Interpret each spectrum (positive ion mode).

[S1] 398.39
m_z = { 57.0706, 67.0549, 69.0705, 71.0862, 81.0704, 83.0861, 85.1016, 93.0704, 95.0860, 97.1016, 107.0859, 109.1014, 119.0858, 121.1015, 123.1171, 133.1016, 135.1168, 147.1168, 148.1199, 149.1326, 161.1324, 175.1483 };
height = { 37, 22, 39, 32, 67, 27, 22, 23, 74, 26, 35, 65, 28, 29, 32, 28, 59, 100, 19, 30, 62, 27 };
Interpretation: Small ions: 119.0858 C9H11+, 109.1014 C8H13+, 107.0859 C8H11+, 97.1016 C7H13+, 95.0860 C7H11+, 93.0704 C7H9+, 85.1016 C6H13+, 83.0861 C6H11+, 81.0704 C6H9+, 71.0862 C5H11+, 69.0705 C5H9+, 67.0549 C5H7+, 57.0706 C4H9+. It comes off at 8.8 min.

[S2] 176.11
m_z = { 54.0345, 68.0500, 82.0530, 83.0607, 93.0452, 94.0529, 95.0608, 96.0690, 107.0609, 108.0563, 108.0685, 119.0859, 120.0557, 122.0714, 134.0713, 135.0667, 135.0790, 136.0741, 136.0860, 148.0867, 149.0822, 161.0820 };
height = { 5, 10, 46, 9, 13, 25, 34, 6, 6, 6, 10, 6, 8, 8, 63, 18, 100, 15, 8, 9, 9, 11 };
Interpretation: Unassigned. It comes off at 8.9 min.

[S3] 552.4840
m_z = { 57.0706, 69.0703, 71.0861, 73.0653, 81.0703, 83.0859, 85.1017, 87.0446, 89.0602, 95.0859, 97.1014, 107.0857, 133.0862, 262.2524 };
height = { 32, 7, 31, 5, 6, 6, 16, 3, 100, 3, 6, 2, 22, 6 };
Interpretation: Small ions: 97.1014 C7H13+, 89.0602 C4H9O2+, 85.1017 C6H13+, 83.0859 C6H11+, 81.0703 C6H9+, 73.0653 C4H9O+, 71.0861 C5H11+, 69.0703 C5H9+, 57.0706 C4H9+. Possible markers: 89.0602 (polyethylene glycol unit). It comes off at 8.9 min.

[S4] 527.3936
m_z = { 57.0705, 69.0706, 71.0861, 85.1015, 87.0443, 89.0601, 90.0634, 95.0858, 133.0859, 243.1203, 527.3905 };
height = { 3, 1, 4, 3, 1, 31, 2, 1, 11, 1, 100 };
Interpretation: Small ions: 89.0601 C4H9O2+, 85.1015 C6H13+, 71.0861 C5H11+, 57.0705 C4H9+. Possible markers: 89.0601 (polyethylene glycol unit). It comes off at 8.8 min.

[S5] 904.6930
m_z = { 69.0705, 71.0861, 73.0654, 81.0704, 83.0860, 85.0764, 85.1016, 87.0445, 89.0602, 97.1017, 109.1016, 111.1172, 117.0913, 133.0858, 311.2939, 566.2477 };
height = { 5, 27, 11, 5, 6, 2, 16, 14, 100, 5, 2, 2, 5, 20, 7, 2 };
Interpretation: Small ions: 117.0913 C6H13O2+, 97.1017 C7H13+, 89.0602 C4H9O2+, 87.0445 C4H7O2+, 85.1016 C6H13+, 83.0860 C6H11+, 81.0704 C6H9+, 73.0654 C4H9O+, 71.0861 C5H11+. Possible markers: 89.0602 (polyethylene glycol unit). It comes off at 8.9 min.

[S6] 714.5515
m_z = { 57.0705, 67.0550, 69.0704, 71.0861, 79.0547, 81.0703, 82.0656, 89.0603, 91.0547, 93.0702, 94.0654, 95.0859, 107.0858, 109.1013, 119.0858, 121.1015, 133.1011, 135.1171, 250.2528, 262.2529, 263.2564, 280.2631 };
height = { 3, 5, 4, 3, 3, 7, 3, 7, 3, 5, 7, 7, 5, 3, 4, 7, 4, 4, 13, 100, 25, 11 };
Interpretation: Small ions: 107.0858 C8H11+, 95.0859 C7H11+, 94.0654 C6H8N+, 93.0702 C7H9+, 89.0603 C4H9O2+, 81.0703 C6H9+. It comes off at 8.9 min.

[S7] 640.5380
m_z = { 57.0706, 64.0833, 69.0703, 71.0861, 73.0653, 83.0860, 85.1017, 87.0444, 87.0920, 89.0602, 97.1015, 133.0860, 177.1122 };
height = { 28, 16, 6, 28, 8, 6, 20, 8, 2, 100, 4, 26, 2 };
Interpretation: Small ions: 89.0602 C4H9O2+, 87.0444 C4H7O2+, 85.1017 C6H13+, 83.0860 C6H11+, 73.0653 C4H9O+, 71.0861 C5H11+, 69.0703 C5H9+, 57.0706 C4H9+. Possible markers: 89.0602 (polyethylene glycol unit). It comes off at 8.8 min.

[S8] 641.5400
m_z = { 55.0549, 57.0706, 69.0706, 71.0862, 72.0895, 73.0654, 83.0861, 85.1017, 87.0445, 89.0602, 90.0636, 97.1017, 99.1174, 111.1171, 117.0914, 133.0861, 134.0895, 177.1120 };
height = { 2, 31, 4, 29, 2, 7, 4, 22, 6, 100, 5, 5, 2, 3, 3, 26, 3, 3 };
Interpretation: [M+NH4]+ of C34H70O9; a weak lead is CCCCCCCCCCCCCCCCCCOCCOCCOCCOCCOCCOCCOCCOCCO or something close to it. The selected precursor is its M+1 isotope peak. Estimated probability 0.53. It comes off at 8.7 min.

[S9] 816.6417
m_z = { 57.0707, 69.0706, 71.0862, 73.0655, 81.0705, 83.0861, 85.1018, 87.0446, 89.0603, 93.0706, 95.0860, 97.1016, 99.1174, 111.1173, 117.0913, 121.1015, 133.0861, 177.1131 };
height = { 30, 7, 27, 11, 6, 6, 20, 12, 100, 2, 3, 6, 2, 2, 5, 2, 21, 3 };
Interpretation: Small ions: 97.1016 C7H13+, 89.0603 C4H9O2+, 87.0446 C4H7O2+, 85.1018 C6H13+, 83.0861 C6H11+, 81.0705 C6H9+, 73.0655 C4H9O+, 71.0862 C5H11+, 69.0706 C5H9+, 57.0707 C4H9+. Possible markers: 89.0603 (polyethylene glycol unit). It comes off at 8.7 min.

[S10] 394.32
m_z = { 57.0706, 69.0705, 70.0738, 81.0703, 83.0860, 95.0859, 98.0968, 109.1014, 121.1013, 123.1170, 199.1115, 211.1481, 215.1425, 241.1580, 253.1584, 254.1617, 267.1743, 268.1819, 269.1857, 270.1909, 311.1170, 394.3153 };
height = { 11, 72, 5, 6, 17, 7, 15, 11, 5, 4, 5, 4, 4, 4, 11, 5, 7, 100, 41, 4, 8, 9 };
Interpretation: Small ions: 109.1014 C8H13+, 98.0968 C6H12N+, 95.0859 C7H11+, 83.0860 C6H11+, 81.0703 C6H9+, 69.0705 C5H9+, 57.0706 C4H9+. It comes off at 9.0 min.

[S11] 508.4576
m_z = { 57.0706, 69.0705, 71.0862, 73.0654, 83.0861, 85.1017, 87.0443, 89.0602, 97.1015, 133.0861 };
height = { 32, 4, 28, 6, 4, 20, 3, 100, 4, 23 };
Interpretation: Small ions: 89.0602 C4H9O2+, 85.1017 C6H13+, 73.0654 C4H9O+, 71.0862 C5H11+, 57.0706 C4H9+. Possible markers: 89.0602 (polyethylene glycol unit). It comes off at 8.7 min.

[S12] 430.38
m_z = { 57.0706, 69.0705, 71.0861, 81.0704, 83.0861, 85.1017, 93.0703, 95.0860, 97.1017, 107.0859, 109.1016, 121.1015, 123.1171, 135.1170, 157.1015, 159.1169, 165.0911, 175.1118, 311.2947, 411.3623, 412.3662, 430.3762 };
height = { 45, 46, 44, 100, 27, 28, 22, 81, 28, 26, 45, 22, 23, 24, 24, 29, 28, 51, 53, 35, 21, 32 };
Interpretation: Small ions: 157.1015 C12H13+, 109.1016 C8H13+, 107.0859 C8H11+, 97.1017 C7H13+, 95.0860 C7H11+, 93.0703 C7H9+, 85.1017 C6H13+, 83.0861 C6H11+, 81.0704 C6H9+, 71.0861 C5H11+, 69.0705 C5H9+, 57.0706 C4H9+. It comes off at 8.7 min.

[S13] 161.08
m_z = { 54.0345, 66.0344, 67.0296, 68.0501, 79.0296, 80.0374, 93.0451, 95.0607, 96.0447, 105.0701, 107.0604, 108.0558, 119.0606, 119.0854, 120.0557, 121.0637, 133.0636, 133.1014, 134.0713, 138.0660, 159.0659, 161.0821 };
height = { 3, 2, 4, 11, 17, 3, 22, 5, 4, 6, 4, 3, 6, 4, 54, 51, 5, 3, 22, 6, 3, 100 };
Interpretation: Small ions: 107.0604 C6H7N2+, 96.0447 C5H6NO+, 95.0607 C5H7N2+, 93.0451 C5H5N2+, 79.0296 C4H3N2+, 68.0501 C4H6N+, 67.0296 C3H3N2+. It comes off at 8.9 min.

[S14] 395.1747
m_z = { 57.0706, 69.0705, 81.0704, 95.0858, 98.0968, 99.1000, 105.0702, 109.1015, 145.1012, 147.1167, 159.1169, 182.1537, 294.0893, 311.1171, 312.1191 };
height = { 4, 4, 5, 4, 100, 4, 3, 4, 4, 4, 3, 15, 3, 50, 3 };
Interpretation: Small ions: 98.0968 C6H12N+, 81.0704 C6H9+. It comes off at 8.8 min.

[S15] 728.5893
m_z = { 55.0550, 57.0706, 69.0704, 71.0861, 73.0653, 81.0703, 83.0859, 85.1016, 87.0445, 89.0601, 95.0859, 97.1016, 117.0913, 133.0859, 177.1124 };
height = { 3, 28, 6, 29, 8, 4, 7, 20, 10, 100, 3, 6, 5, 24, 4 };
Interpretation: Small ions: 97.1016 C7H13+, 89.0601 C4H9O2+, 87.0445 C4H7O2+, 85.1016 C6H13+, 83.0859 C6H11+, 73.0653 C4H9O+, 71.0861 C5H11+, 69.0704 C5H9+, 57.0706 C4H9+. Possible markers: 89.0601 (polyethylene glycol unit). It comes off at 8.8 min.

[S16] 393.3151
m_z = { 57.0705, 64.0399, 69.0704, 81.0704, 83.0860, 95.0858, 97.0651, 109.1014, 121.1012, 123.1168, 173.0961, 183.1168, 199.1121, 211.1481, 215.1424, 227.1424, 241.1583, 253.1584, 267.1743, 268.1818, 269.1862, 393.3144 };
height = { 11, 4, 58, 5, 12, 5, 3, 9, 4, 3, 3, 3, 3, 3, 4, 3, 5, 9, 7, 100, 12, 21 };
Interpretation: Small ions: 109.1014 C8H13+, 83.0860 C6H11+, 69.0704 C5H9+, 57.0705 C4H9+. It comes off at 8.9 min.

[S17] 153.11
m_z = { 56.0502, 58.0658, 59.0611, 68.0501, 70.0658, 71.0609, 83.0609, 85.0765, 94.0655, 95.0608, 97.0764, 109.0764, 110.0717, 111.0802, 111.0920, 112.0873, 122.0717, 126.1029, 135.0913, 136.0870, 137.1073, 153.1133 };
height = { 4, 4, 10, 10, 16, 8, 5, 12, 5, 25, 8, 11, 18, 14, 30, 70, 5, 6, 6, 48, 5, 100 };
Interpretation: Small ions: 85.0765 C4H9N2+, 71.0609 C3H7N2+, 70.0658 C4H8N+, 59.0611 C2H7N2+, 58.0658 C3H8N+, 56.0502 C3H6N+. Possible markers: 70.0658 (proline immonium). It comes off at 9.0 min.

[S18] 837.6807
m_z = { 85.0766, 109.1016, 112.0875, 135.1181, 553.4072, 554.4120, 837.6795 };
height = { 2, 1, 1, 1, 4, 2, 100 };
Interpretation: Small ions: 109.1016 C8H13+, 85.0766 C4H9N2+. It comes off at 8.8 min.

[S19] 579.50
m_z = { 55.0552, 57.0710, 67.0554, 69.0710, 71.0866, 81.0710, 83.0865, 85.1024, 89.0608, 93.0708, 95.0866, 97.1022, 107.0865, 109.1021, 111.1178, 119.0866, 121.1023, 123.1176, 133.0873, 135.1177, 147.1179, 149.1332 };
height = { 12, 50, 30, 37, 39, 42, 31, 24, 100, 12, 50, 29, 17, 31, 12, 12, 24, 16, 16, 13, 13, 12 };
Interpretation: Unassigned. It comes off at 8.7 min.

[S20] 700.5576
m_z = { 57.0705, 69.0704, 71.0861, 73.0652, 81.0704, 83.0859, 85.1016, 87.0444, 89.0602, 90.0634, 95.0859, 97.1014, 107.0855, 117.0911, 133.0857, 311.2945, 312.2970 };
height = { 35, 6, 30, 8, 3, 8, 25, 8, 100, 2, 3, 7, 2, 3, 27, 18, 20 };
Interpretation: Small ions: 97.1014 C7H13+, 89.0602 C4H9O2+, 87.0444 C4H7O2+, 85.1016 C6H13+, 83.0859 C6H11+, 73.0652 C4H9O+, 71.0861 C5H11+, 69.0704 C5H9+, 57.0705 C4H9+. Possible markers: 89.0602 (polyethylene glycol unit). It comes off at 8.9 min.

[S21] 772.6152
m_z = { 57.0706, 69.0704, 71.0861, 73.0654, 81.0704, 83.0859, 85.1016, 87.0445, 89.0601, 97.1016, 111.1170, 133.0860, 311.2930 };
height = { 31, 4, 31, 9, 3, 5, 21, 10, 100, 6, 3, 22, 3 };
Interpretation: Small ions: 97.1016 C7H13+, 89.0601 C4H9O2+, 87.0445 C4H7O2+, 85.1016 C6H13+, 73.0654 C4H9O+, 71.0861 C5H11+, 57.0706 C4H9+. Possible markers: 89.0601 (polyethylene glycol unit). It comes off at 8.9 min.

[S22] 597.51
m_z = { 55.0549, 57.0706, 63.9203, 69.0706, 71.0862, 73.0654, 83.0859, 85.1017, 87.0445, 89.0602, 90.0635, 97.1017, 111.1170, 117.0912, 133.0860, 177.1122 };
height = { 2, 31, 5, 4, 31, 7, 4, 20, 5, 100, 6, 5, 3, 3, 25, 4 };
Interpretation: Small ions: 89.0602 C4H9O2+, 85.1017 C6H13+, 73.0654 C4H9O+, 71.0862 C5H11+, 57.0706 C4H9+. Possible markers: 89.0602 (polyethylene glycol unit). It comes off at 8.7 min.

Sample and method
Source: Euphorbiaceae
Instrument: Q-Exactive Plus
Preparation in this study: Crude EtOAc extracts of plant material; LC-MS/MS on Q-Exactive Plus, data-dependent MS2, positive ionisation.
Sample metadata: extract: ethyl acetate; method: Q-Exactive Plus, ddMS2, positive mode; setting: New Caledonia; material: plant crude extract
Study: New Caledonian Euphorbiaceae part2
